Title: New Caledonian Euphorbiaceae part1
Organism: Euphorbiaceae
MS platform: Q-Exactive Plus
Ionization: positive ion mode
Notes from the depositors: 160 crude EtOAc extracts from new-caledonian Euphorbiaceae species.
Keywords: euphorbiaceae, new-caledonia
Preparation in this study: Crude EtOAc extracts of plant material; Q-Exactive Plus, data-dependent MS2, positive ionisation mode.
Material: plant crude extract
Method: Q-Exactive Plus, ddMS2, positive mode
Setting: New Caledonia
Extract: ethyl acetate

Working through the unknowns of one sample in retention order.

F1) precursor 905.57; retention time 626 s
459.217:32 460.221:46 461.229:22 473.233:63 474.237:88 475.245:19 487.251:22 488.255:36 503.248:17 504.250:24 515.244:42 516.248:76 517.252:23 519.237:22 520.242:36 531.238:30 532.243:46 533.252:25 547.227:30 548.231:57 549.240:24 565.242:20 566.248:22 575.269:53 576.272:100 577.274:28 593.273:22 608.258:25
Best ion formula, uncertain: C55H75N4O7+. The selected precursor is its M+2 isotope peak.

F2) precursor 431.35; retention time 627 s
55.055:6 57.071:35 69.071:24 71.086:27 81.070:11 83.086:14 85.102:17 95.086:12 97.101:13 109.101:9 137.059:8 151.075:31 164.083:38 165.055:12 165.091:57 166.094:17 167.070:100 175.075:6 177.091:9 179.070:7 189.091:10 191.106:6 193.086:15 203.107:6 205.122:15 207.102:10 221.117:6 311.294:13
Low-mass fragments fit 85.102 C6H13+, 83.086 C6H11+, 71.086 C5H11+, 69.071 C5H9+, 57.071 C4H9+.

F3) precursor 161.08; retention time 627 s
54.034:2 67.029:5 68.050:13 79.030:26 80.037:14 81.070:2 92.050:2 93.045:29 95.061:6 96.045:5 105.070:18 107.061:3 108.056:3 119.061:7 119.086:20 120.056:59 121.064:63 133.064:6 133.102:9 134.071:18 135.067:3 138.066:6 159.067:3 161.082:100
Low-mass fragments fit 95.061 C5H7N2+, 68.050 C4H6N+, 67.029 C3H3N2+.

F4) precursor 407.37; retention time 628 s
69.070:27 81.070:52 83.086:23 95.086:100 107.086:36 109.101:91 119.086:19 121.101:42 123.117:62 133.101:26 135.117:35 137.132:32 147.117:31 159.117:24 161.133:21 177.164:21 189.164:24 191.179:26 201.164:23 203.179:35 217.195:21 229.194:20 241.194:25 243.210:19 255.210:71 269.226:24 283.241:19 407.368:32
Low-mass fragments fit 123.117 C9H15+, 109.101 C8H13+, 107.086 C8H11+, 95.086 C7H11+, 81.070 C6H9+.

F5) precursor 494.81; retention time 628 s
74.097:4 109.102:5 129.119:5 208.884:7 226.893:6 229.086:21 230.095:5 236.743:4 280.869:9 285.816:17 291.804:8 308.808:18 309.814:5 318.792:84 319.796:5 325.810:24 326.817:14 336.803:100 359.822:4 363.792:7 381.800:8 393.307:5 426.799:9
Reads as inorganic or metal-containing ion.

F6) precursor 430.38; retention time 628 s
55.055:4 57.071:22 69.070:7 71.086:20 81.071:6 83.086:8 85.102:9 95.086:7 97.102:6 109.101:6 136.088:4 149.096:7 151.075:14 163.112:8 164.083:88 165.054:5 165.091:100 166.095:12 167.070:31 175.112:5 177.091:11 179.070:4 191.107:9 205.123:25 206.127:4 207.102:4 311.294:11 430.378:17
Low-mass fragments fit 95.086 C7H11+, 85.102 C6H13+, 83.086 C6H11+, 71.086 C5H11+, 57.071 C4H9+.

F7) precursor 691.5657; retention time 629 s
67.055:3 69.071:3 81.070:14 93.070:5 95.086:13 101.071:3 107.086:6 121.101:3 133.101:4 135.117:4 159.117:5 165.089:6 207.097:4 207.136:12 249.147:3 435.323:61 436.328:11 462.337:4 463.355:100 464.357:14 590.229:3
Low-mass fragments fit 107.086 C8H11+, 95.086 C7H11+, 81.070 C6H9+.

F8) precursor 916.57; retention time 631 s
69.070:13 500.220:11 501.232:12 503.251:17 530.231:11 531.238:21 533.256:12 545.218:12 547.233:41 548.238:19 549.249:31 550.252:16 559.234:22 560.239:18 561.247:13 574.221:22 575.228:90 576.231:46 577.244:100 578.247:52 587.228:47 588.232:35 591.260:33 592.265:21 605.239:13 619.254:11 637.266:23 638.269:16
Low-mass fragments fit 69.070 C5H9+.

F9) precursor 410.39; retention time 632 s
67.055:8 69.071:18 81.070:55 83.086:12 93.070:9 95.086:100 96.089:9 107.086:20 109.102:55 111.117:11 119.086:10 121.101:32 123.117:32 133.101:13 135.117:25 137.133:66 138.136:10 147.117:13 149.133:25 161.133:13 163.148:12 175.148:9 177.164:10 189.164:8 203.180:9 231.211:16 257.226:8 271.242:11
Low-mass fragments fit 137.133 C10H17+, 123.117 C9H15+, 109.102 C8H13+, 95.086 C7H11+, 81.070 C6H9+.

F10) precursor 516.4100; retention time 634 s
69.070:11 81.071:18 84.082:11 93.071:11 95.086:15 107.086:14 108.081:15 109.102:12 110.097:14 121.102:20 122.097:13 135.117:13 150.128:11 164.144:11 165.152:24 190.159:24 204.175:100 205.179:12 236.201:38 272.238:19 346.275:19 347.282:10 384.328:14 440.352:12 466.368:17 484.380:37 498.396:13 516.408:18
Low-mass fragments fit 110.097 C7H12N+, 108.081 C7H10N+, 107.086 C8H11+, 95.086 C7H11+, 81.071 C6H9+.

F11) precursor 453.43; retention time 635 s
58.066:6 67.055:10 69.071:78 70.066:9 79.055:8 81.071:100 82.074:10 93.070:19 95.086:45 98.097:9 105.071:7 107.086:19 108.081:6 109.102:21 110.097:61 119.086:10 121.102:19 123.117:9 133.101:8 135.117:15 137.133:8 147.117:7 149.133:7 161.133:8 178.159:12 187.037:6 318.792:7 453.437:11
Low-mass fragments fit 110.097 C7H12N+, 109.102 C8H13+, 95.086 C7H11+, 81.071 C6H9+, 69.071 C5H9+.

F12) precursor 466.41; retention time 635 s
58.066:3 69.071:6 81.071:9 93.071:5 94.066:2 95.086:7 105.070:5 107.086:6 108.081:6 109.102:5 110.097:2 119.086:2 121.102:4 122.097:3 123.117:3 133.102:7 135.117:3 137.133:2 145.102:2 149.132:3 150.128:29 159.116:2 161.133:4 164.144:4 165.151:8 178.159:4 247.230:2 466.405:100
Low-mass fragments fit 150.128 C10H16N+, 108.081 C7H10N+, 95.086 C7H11+, 81.071 C6H9+, 69.071 C5H9+.

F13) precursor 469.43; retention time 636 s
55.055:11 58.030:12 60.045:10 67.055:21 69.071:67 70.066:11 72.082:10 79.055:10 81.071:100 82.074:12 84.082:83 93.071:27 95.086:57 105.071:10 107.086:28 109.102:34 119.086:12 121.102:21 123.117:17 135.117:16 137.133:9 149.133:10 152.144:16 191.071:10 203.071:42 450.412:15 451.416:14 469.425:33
Low-mass fragments fit 109.102 C8H13+, 95.086 C7H11+, 84.082 C5H10N+, 81.071 C6H9+, 69.071 C5H9+. Often a marker: 84.082 (lysine or pipecolate immonium); isomers are possible.

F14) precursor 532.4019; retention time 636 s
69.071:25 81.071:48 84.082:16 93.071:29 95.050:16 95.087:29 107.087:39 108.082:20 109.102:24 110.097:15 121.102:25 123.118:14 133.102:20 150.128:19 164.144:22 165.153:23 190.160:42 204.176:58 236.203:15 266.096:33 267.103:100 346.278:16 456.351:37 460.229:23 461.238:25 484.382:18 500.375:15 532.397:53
Low-mass fragments fit 107.087 C8H11+, 95.087 C7H11+, 93.071 C7H9+, 81.071 C6H9+, 69.071 C5H9+.

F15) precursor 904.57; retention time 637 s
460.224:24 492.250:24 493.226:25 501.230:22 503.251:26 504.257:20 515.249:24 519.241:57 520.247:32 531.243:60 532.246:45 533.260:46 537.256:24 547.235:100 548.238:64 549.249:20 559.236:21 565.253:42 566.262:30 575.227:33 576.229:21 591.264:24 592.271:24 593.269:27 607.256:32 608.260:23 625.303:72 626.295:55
Ion C55H75N4O7+, likely [M+H]+ of C55H74N4O7; structure open. Class: Tetrapyrroles and derivatives. The selected precursor is its M+1 isotope peak.

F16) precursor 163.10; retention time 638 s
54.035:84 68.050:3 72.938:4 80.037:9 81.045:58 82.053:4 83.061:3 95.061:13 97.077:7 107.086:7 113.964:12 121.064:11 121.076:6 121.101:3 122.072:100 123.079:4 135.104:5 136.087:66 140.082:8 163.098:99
Low-mass fragments fit 107.086 C8H11+, 95.061 C5H7N2+, 81.045 C4H5N2+, 54.035 C3H4N+.

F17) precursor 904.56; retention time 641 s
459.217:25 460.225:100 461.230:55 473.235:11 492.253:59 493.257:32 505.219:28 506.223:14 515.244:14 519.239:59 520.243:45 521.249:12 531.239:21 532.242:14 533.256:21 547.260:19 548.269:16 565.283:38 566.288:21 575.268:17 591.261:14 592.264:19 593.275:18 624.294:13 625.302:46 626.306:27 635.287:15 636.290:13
Ion C55H75N4O7+, likely [M+H]+ of C55H74N4O7; structure open. Class: Tetrapyrroles and derivatives. The selected precursor is its M+1 isotope peak.

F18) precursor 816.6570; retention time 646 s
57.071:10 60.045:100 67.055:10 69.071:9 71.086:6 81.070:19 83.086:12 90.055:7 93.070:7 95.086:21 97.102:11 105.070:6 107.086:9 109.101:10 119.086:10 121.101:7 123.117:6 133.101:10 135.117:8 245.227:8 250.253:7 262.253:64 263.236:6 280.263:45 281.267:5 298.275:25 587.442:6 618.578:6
Low-mass fragments fit 97.102 C7H13+, 95.086 C7H11+, 83.086 C6H11+, 81.070 C6H9+, 60.045 C2H6NO+.

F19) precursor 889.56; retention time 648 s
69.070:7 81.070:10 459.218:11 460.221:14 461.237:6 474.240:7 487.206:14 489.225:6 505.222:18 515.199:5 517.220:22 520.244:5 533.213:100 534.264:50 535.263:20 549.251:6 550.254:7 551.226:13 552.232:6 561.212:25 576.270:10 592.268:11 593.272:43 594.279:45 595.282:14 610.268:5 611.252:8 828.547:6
Low-mass fragments fit 81.070 C6H9+, 69.070 C5H9+.
